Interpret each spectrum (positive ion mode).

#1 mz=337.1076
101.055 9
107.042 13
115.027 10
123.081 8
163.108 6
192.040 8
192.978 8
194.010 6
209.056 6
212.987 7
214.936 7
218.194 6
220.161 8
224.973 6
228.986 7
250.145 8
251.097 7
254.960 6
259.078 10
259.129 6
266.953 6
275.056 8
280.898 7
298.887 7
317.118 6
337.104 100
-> The ion is C18H18NaO5+. Another ion of the same compound would help confirm this. RT = 510 s

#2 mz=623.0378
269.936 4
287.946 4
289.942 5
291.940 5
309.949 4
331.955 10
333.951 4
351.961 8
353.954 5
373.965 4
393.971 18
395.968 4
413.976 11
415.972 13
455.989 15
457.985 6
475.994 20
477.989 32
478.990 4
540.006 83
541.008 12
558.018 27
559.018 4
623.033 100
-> Likely inorganic or metal-containing ion. A better scan would help confirm this. Estimated probability 0.71. RT = 544 s

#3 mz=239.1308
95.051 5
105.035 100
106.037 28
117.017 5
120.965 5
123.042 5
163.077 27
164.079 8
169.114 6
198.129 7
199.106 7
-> C13H19O4+; most likely C13H18O4 as [M+H]+. No structure assigned. A better scan would help confirm this. Estimated probability 0.80. RT = 596 s.
Possible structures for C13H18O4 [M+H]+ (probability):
  1-(2-hydroxypropoxy)propan-2-yl benzoate, CC(O)COCC(C)OC(=O)c1ccccc1: 9%
  3-(3-hydroxypropoxy)propyl benzoate, O=C(OCCCOCCCO)c1ccccc1: 7%
  2-(2-hydroxypropoxy)propyl benzoate, CC(O)COC(C)COC(=O)c1ccccc1: 5%
  1-(1-hydroxypropan-2-yloxy)propan-2-yl benzoate, CC(CO)OCC(C)OC(=O)c1ccccc1: 4%
  2-(1-hydroxypropan-2-yloxy)propyl benzoate, CC(CO)OC(C)COC(=O)c1ccccc1: 3%
  something else: 72%
Peaks:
  m/z 163.077 C10H11O2+ (loss of C3H8O2)
  m/z 117.017 C4H5O4+
  m/z 105.035 C7H5O+

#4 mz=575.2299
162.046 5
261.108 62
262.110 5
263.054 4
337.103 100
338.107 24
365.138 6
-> Ion formula probably C31H36NaO9+. Estimated probability 0.60. RT = 599 s.
Peaks:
  m/z 337.103 C18H18NaO5+
  m/z 261.108 C13H18NaO4+

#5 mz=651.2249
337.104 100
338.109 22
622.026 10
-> Ion formula probably C36H36NaO10+. Estimated probability 0.59. RT = 508 s

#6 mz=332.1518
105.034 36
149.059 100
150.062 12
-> Ion formula probably C18H22NO5+. Another ion of the same compound would help confirm this. Estimated probability 0.78. RT = 498 s.
Peaks:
  m/z 149.059 C9H9O2+
  m/z 105.034 C7H5O+

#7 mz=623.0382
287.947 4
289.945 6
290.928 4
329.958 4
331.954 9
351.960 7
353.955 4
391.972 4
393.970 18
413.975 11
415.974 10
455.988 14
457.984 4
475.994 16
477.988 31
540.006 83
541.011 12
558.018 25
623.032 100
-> Likely inorganic or metal-containing ion. A better scan would help confirm this. Estimated probability 0.61. RT = 511 s

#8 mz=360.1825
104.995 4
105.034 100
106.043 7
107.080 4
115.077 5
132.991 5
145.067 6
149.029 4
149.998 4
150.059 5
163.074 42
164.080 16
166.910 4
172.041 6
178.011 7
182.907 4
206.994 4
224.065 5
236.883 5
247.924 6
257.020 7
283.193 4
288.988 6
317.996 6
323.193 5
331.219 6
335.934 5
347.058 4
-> Ion formula probably C20H26NO5+. Estimated probability 0.59. RT = 587 s.
Peaks:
  m/z 172.041 C10H6NO2+
  m/z 163.074 C10H11O2+
  m/z 115.077 C6H11O2+
  m/z 105.034 C7H5O+

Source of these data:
Study organism: Colostethus panamansis
MS platform: maXis
Study design: Bacterial isolates cultured from the skin of Panamanian rocket frogs were extracted and profiled by LC-MS/MS to map metabolites onto a 3D frog model. Isolates come from dorsal and ventral body regions of four frogs. Controls include an R2A medium blank and pure compounds.
Medium: R2A broth
Extract: ethyl acetate
Setting: dorsal skin
Project: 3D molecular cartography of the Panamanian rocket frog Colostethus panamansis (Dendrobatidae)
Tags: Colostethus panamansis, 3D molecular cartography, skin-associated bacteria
